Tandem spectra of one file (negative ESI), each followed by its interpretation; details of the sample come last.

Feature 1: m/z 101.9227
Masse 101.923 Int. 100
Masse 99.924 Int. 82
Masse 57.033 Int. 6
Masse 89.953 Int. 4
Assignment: Reads as inorganic or metal-containing ion. A better scan would help confirm this. The spectrum may be mixed. Retention 1443 s. CE 21.5.

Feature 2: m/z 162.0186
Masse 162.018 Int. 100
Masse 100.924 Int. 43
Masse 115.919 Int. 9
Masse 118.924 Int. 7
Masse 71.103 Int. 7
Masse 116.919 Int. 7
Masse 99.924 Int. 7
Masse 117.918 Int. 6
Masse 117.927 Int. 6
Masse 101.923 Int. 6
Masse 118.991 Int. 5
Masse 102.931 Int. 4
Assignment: Reads as inorganic or metal-containing ion. Retention 1437 s. CE 21.5.

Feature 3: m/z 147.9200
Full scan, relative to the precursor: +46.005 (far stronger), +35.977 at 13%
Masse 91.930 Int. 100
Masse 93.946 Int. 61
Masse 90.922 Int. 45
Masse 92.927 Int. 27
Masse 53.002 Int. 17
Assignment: Reads as inorganic or metal-containing ion. Retention 1439 s. CE 21.5.

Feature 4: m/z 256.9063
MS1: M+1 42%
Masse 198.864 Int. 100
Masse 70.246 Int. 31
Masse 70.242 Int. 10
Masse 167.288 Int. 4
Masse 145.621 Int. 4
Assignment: Reads as inorganic or metal-containing ion. A better scan would help confirm this. Retention 1438 s. CE 21.5.

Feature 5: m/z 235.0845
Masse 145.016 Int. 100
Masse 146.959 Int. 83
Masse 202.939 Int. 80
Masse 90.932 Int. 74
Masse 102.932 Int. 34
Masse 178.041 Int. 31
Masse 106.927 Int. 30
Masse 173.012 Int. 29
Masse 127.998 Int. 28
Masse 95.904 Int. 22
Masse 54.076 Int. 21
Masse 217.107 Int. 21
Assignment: Reads as inorganic or metal-containing ion. A better scan would help confirm this. Retention 1440 s. CE 21.5.

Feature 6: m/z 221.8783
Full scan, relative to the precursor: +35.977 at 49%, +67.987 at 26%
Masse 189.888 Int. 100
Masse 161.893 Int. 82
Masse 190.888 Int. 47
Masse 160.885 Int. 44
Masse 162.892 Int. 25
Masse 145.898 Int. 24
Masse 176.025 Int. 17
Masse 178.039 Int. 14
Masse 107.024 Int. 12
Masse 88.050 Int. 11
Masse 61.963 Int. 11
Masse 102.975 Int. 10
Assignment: Reads as inorganic or metal-containing ion. Retention 1439 s. CE 21.5.

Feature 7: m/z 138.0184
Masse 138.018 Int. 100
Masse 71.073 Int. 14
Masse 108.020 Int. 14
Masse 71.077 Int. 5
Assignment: Reads as inorganic or metal-containing ion. A better scan would help confirm this. Retention 1443 s. CE 21.5.

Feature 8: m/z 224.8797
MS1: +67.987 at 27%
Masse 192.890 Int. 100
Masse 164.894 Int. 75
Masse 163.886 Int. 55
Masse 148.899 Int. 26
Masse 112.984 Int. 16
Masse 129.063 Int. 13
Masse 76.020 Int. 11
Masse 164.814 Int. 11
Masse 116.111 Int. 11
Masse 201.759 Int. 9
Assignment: Reads as inorganic or metal-containing ion. Retention 1440 s. CE 21.5.

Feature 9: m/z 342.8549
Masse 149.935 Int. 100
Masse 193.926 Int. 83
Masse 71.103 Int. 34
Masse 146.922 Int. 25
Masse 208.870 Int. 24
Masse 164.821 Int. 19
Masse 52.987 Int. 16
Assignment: Reads as inorganic or metal-containing ion. A better scan would help confirm this. Retention 1438 s. CE 21.5.

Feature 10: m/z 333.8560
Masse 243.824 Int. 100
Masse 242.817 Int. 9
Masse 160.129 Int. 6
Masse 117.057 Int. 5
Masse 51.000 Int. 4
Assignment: Reads as inorganic or metal-containing ion. Retention 1439 s. CE 21.5.

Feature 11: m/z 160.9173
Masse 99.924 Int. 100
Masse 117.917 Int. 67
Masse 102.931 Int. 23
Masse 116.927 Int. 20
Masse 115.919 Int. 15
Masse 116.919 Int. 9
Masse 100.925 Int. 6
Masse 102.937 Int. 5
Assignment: Reads as inorganic or metal-containing ion. The spectrum may be mixed. Retention 1445 s. CE 21.5.

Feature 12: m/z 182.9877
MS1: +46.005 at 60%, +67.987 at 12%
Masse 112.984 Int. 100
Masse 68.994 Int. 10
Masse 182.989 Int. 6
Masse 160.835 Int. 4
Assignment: Reads as inorganic or metal-containing ion. A better scan would help confirm this. Retention 1440 s. CE 21.5.

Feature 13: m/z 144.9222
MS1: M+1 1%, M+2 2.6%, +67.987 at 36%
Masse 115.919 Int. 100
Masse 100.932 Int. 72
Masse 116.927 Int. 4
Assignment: Reads as inorganic or metal-containing ion. Retention 1444 s. CE 21.5.

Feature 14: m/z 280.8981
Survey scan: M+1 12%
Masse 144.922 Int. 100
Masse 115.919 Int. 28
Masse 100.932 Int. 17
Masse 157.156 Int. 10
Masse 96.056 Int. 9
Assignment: Reads as inorganic or metal-containing ion. Retention 1438 s. CE 21.5.

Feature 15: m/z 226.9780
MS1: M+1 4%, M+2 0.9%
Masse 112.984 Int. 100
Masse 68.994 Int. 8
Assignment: Reads as inorganic or metal-containing ion. A better scan would help confirm this. Retention 1444 s. CE 21.5.

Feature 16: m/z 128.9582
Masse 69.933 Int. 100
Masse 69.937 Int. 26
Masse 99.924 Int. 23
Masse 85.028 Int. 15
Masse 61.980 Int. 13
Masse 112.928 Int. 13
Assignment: Reads as inorganic or metal-containing ion. The spectrum may be mixed. Retention 1438 s. CE 21.5.

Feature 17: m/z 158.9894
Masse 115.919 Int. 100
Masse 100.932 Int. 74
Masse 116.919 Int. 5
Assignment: Reads as inorganic or metal-containing ion. The spectrum may be mixed. Retention 1439 s. CE 21.5.

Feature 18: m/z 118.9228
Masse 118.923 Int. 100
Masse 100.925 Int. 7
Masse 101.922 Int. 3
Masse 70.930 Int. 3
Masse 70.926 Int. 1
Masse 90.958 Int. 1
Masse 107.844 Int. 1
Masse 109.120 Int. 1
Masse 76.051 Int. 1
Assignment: Reads as inorganic or metal-containing ion. Retention 1445 s. CE 21.5.

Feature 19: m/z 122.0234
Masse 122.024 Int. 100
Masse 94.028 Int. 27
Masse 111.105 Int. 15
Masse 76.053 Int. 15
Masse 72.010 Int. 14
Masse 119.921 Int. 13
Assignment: Reads as inorganic or metal-containing ion. A better scan would help confirm this. Retention 1443 s. CE 21.5.

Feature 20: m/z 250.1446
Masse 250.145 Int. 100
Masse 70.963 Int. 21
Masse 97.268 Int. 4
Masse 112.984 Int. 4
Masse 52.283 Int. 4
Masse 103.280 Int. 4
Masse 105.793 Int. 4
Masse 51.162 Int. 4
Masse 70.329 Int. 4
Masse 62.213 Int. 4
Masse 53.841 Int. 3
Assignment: Reads as inorganic or metal-containing ion. A better scan would help confirm this. Retention 1444 s. CE 21.5.

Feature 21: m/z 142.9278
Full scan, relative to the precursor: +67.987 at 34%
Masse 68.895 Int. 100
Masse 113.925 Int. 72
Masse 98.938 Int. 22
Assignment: Reads as inorganic or metal-containing ion. A better scan would help confirm this. Retention 1444 s. CE 21.5.

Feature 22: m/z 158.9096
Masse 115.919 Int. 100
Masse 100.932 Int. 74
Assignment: Reads as inorganic or metal-containing ion. The spectrum may be mixed. Retention 1444 s. CE 21.5.

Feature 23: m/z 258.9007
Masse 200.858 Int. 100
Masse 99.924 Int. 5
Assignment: Reads as inorganic or metal-containing ion. A better scan would help confirm this. Retention 1440 s. CE 21.5.

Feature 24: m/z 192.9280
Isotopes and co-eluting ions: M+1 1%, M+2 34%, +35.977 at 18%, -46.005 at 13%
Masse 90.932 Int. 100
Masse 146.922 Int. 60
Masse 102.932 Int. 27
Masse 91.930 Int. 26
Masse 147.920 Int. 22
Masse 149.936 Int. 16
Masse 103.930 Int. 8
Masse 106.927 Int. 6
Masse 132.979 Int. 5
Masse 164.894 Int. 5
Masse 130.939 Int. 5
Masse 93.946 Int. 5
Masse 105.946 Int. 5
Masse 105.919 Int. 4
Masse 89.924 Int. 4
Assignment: Reads as inorganic or metal-containing ion. Retention 1442 s. CE 21.5.

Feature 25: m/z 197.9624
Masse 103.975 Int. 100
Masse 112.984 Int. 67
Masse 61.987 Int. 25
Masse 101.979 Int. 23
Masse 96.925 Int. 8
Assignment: Reads as inorganic or metal-containing ion. Retention 1439 s. CE 21.5.

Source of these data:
Organism: Solanum lycopersicum
Mass spectrometer: Thermo Q Exactive Plus Orbitrap
Preparation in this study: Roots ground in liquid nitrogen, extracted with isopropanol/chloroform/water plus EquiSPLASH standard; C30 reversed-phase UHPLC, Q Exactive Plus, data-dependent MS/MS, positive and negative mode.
Material: roots
Extract: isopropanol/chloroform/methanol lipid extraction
Treatment: control (no waterlogging)
Method: C30 reversed phase, negative mode
Strain: Moneymaker
Title: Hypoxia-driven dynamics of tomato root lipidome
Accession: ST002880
